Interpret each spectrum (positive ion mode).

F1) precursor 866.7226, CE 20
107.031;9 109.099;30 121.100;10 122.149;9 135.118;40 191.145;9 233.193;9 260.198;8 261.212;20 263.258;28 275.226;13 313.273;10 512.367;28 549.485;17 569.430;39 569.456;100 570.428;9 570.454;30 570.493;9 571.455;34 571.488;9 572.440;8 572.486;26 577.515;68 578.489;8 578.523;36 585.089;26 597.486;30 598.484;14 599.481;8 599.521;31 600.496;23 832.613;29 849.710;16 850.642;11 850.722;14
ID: Tentative composition C55H96NO6+. Class: Glycerolipids. Elutes at 442 s.
Assigned peaks: 598.484: C38H64NO4+; 597.486: C39H65O4+; 572.486: C33H66NO6+; 570.493: C37H64NO3+; 570.454: C36H60NO4+; 569.456: C37H61O4+; 549.485: C35H65O4+; 313.273: C19H37O3+; 233.193: C16H25O+; 191.145: C13H19O+; 135.118: C10H15+

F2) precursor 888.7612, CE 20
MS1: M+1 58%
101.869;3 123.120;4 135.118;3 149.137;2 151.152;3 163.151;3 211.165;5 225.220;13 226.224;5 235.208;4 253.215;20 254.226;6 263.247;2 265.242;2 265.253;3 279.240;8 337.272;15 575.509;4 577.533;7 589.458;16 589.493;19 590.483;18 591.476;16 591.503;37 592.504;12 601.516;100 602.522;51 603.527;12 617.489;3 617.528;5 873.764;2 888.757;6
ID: Tentative composition C55H102NO7+. This scan alone may not settle the call. Elutes at 440 s.

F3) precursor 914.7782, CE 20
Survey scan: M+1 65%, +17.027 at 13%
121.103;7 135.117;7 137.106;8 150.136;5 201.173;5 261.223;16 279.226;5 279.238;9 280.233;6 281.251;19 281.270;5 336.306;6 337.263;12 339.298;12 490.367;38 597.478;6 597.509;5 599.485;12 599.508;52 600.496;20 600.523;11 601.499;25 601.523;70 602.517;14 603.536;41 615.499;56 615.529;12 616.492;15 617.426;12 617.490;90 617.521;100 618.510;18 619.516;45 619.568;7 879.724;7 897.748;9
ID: Tentative composition C57H104NO7+. This scan alone may not settle the call. Elutes at 442 s.
Assigned peaks: 619.568: C40H75O4+; 618.510: C38H68NO5+; 617.521: C39H69O5+; 616.492: C38H66NO5+; 615.499: C39H67O5+; 603.536: C39H71O4+; 602.517: C38H68NO4+; 601.523: C39H69O4+; 600.523: C35H70NO6+; 600.496: C38H66NO4+; 599.508: C39H67O4+; 597.509: C36H69O6+; 597.478: C35H65O7+; 281.251: C18H33O2+; 261.223: C18H29O+; 135.117: C10H15+; 121.103: C9H13+

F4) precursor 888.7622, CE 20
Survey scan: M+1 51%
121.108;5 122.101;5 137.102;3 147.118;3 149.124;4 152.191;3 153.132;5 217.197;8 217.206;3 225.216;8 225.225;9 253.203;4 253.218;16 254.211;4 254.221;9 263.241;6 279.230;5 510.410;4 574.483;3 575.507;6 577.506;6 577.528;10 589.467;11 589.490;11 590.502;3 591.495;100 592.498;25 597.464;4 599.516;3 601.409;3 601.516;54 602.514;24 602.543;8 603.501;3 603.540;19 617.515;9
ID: Tentative composition C55H102NO7+. This scan alone may not settle the call. Elutes at 443 s.

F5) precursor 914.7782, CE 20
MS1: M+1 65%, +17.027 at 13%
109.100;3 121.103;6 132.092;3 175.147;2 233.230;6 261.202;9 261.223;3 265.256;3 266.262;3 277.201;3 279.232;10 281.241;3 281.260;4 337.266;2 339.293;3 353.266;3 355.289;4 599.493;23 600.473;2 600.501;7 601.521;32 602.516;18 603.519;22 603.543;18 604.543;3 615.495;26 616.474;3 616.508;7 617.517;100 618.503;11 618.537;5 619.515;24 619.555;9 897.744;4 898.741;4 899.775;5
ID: Tentative composition C57H104NO7+. This scan alone may not settle the call. Elutes at 442 s.
Assigned peaks: 619.555: C36H75O7+; 618.537: C35H72NO7+; 617.517: C39H69O5+; 603.543: C39H71O4+; 603.519: C35H71O7+; 602.516: C38H68NO4+; 601.521: C39H69O4+; 600.501: C38H66NO4+; 599.493: C35H67O7+; 279.232: C18H31O2+; 121.103: C9H13+

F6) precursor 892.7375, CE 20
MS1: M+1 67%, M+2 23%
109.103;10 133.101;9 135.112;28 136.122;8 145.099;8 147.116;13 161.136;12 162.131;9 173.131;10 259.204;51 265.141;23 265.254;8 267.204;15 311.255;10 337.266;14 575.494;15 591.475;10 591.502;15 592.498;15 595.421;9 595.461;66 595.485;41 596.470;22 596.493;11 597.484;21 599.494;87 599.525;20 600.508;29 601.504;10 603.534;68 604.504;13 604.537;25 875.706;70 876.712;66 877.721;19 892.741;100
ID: Tentative composition C57H98NO6+. Class: Glycerolipids. Elutes at 442 s.
Assigned peaks: 892.741: C57H98NO6+ precursor; 876.712: C56H94NO6+ (CH4 lost); 603.534: C39H71O4+; 601.504: C42H65O2+; 596.493: C35H66NO6+; 596.470: C38H62NO4+; 592.498: C36H66NO5+; 591.502: C37H67O5+; 591.475: C40H63O3+; 265.254: C18H33O+; 133.101: C10H13+; 109.103: C8H13+

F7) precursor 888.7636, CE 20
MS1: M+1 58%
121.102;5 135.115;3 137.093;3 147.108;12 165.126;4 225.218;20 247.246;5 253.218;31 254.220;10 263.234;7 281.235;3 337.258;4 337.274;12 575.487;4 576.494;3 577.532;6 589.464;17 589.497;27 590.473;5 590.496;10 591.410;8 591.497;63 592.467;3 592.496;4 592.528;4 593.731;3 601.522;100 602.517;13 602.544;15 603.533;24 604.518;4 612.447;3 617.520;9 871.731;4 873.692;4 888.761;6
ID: Tentative composition C55H102NO7+. This scan alone may not settle the call. Elutes at 441 s.
Assigned peaks: 888.761: C55H102NO7+ precursor; 617.520: C39H69O5+; 603.533: C39H71O4+; 602.544: C35H72NO6+; 602.517: C38H68NO4+; 601.522: C39H69O4+; 592.528: C37H70NO4+; 592.496: C36H66NO5+; 591.497: C37H67O5+; 575.487: C33H67O7+; 337.274: C21H37O3+; 253.218: C16H29O2+; 121.102: C9H13+

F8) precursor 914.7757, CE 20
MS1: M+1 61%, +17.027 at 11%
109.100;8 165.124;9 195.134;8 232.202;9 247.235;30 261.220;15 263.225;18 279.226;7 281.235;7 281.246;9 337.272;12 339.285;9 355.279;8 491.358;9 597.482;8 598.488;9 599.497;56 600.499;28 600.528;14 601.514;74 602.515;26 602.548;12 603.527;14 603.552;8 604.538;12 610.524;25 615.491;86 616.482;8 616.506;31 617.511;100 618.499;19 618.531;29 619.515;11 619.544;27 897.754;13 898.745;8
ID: Tentative composition C57H104NO7+. This scan alone may not settle the call. Elutes at 440 s.
Assigned peaks: 897.754: C57H101O7+ (NH3 lost); 618.531: C35H72NO7+; 610.524: C40H68NO3+; 604.538: C38H70NO4+; 603.527: C35H71O7+; 600.528: C35H70NO6+; 598.488: C38H64NO4+; 263.225: C14H31O4+

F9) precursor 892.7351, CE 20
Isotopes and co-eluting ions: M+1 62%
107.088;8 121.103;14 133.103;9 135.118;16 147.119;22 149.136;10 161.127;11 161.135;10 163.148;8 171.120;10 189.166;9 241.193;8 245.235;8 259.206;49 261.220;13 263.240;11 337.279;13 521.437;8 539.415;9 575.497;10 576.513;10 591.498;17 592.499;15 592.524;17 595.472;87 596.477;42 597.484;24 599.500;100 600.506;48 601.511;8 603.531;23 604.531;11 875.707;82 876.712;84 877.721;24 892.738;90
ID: Ion formula C57H98NO6+; adduct and structure open. Class: Glycerolipids. Elutes at 441 s.
Assigned peaks: 892.738: C57H98NO6+ precursor; 876.712: C56H94NO6+ (CH4 lost); 604.531: C38H70NO4+; 595.472: C39H63O4+; 592.499: C36H66NO5+; 591.498: C37H67O5+; 576.513: C40H66NO+; 539.415: C35H55O4+; 521.437: C36H57O2+; 263.240: C18H31O+; 261.220: C18H29O+; 259.206: C18H27O+; 189.166: C14H21+; 163.148: C12H19+; 161.135: C12H17+; 147.119: C11H15+; 135.118: C10H15+; 133.103: C10H13+; 121.103: C9H13+

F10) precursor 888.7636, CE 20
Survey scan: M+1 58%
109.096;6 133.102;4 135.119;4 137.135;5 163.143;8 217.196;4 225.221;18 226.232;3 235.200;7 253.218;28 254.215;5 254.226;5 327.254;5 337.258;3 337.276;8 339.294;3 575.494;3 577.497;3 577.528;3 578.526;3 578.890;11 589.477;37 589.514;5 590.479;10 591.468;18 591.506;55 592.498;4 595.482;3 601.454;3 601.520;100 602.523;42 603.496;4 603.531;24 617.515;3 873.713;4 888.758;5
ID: Tentative composition C55H102NO7+. This scan alone may not settle the call. Elutes at 440 s.
Assigned peaks: 601.520: C39H69O4+; 592.498: C36H66NO5+; 591.506: C37H67O5+; 591.468: C36H63O6+; 337.276: C21H37O3+; 327.254: C19H35O4+; 253.218: C16H29O2+; 225.221: C15H29O+; 137.135: C10H17+

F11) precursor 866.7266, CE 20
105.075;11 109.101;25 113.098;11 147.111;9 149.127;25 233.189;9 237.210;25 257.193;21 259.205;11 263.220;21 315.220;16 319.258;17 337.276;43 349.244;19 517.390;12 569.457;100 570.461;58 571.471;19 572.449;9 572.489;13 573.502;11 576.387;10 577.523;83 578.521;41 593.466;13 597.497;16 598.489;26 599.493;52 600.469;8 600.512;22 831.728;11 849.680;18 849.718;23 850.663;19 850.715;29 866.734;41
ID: Tentative composition C55H96NO6+. Class: Glycerolipids. Elutes at 441 s.
Assigned peaks: 866.734: C55H96NO6+ precursor; 600.469: C37H62NO5+; 598.489: C38H64NO4+; 578.521: C36H68NO4+; 577.523: C37H69O4+; 573.502: C41H65O+; 572.489: C33H66NO6+; 571.471: C37H63O4+; 569.457: C37H61O4+; 517.390: C32H53O5+; 337.276: C21H37O3+; 315.220: C17H31O5+; 259.205: C18H27O+; 257.193: C18H25O+; 113.098: C7H13O+; 109.101: C8H13+

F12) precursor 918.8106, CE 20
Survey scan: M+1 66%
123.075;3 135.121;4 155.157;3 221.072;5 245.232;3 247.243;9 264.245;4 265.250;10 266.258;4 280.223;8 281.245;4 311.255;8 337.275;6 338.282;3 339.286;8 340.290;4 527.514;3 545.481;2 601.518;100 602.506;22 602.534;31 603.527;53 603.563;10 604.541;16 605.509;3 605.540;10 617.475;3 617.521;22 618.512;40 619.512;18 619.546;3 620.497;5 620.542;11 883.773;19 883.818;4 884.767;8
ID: Tentative composition C57H108NO7+. Class: Glycerolipids. Elutes at 441 s.
Assigned peaks: 884.767: C56H102NO6+ (CH6O lost); 883.773: C57H103O6+ (H2O + NH3 lost); 620.497: C37H66NO6+; 618.512: C38H68NO5+; 617.521: C39H69O5+; 605.540: C35H73O7+; 603.563: C36H75O6+; 603.527: C35H71O7+; 602.534: C35H72NO6+; 602.506: C34H68NO7+; 601.518: C39H69O4+; 337.275: C21H37O3+; 247.243: C18H31+

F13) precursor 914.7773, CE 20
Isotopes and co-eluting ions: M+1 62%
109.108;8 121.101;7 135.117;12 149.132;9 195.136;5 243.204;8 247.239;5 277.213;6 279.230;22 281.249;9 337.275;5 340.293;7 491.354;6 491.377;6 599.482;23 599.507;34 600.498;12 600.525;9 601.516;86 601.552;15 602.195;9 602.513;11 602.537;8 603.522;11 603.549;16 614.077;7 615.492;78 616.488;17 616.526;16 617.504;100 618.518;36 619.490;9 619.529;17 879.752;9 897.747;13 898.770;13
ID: Tentative composition C57H104NO7+. Elutes at 439 s.
Assigned peaks: 879.752: C57H99O6+ (H2O + NH3 lost); 619.529: C39H71O5+; 618.518: C38H68NO5+; 603.522: C35H71O7+; 602.537: C35H72NO6+; 602.513: C38H68NO4+; 600.525: C35H70NO6+; 600.498: C38H66NO4+; 599.507: C39H67O4+; 491.377: C30H51O5+; 491.354: C33H47O3+; 337.275: C21H37O3+; 281.249: C18H33O2+; 149.132: C11H17+; 135.117: C10H15+; 121.101: C9H13+

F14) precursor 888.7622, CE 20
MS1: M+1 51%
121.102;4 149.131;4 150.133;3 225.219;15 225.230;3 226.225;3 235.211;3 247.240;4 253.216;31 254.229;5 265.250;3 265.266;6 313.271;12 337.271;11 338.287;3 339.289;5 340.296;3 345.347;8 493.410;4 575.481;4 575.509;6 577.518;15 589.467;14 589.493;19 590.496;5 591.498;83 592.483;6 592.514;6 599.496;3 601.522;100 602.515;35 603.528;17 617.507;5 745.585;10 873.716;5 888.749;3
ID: Tentative composition C55H102NO7+. Class: Glycerolipids. Elutes at 442 s.
Assigned peaks: 602.515: C38H68NO4+; 601.522: C39H69O4+; 592.514: C33H70NO7+; 591.498: C37H67O5+; 577.518: C37H69O4+; 575.509: C37H67O4+; 339.289: C21H39O3+; 253.216: C16H29O2+; 121.102: C9H13+

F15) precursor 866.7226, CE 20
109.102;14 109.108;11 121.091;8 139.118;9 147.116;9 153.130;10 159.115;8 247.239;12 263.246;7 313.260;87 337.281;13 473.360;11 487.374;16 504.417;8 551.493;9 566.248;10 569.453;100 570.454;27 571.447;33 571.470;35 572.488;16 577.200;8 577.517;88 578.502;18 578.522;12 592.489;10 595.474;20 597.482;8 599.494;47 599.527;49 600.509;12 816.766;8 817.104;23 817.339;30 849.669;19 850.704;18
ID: Tentative composition C55H96NO6+. This scan alone may not settle the call. Elutes at 443 s.

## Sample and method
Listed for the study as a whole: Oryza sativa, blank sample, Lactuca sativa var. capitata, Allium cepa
Mass spectrometer: Waters Xevo G2 Q-Tof
Sample: tissue: flower bud, flower; organism: Glehnia littoralis
Project: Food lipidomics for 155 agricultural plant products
